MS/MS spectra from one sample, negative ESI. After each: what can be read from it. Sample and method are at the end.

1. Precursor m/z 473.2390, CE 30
59.0137 100 C2H3O2-
80.9582 21
87.0088 35 C3H3O3-
138.0520 20
143.0714 24 C7H11O3-
255.2308 33
Call: Best ion formula, uncertain: C23H37O10-. This scan alone may not settle the call. Estimated probability 0.84. The spectrum may be mixed. Retention time: 290 s.

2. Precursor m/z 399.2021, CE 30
59.0139 100 C2H3O2-
124.1021 19
143.0713 26 C7H11O3-
150.1710 17
169.0403 19
272.1244 21
277.0086 18
385.8953 21
Call: Best ion formula, uncertain: C20H31O8-. Estimated probability 0.59. The spectrum may be mixed. Retention time: 290 s.

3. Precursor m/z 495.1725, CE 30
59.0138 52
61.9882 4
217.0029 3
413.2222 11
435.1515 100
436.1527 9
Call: Mass differences fit C2H4O2 to 435.1515. Candidate ion formulas, none certain: C21H27N4O10- 0.39. Retention time: 291 s.

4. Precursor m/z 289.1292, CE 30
56.0307 7
57.0347 9 C3H5O-
59.0137 100 C2H3O2-
97.0662 13 C6H9O-
113.0609 9 C6H9O2-
116.0474 8
159.8738 7
204.0443 7
220.1459 7
247.0021 7
276.9941 7
289.1299 26 precursor
Call: Best ion formula, uncertain: C13H21O7-. Estimated probability 0.82. Retention time: 291 s.

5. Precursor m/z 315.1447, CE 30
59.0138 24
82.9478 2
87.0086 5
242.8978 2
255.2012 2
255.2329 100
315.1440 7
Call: Composition C15H23O7-; not identified further. Another ion of the same compound would help confirm this. Some main peaks are unassigned, so the spectrum may be mixed. The spectrum may be mixed. Retention time: 291 s.

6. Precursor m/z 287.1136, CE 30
54.9048 6
57.0345 9 C3H5O-
59.0137 100 C2H3O2-
87.0090 20 C3H3O3-
89.0249 5 C3H5O3-
97.0659 6 C6H9O-
99.0452 8 C5H7O2-
197.0795 6
203.9751 6
227.9746 17
228.9808 7
287.1130 25 precursor
Call: Best ion formula, uncertain: C13H19O7-. Estimated probability 0.56. Retention time: 291 s.

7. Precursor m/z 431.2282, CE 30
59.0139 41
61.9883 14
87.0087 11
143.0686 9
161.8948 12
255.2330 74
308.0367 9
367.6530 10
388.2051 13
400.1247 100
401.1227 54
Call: Best ion formula, uncertain: C21H35O9-. This scan alone may not settle the call. Some main peaks are unassigned, so the spectrum may be mixed. The spectrum may be mixed. Retention time: 291 s.

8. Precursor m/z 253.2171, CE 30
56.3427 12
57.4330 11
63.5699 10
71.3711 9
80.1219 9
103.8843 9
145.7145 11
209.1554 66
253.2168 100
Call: Composition C16H29O2-; not identified further. This scan alone may not settle the call. The spectrum may be mixed. Retention time: 291 s.

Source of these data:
Sample origin: Caenorhabditis elegans
Mass spectrometer: Thermo Orbitrap ID-X Tribrid
This injection: method: negative mode lipidomics, C18; material: whole worms (day 1 adults); time: day 1 adult; medium: NGM plates with OP50, 51 mM NaCl; genotype: osm-8(dr170) mutant; chromatography: Reversed phase; Thermo Accucore Vanquish C18+ UHPLC (100 x 2.1mm, 1.5um)
Data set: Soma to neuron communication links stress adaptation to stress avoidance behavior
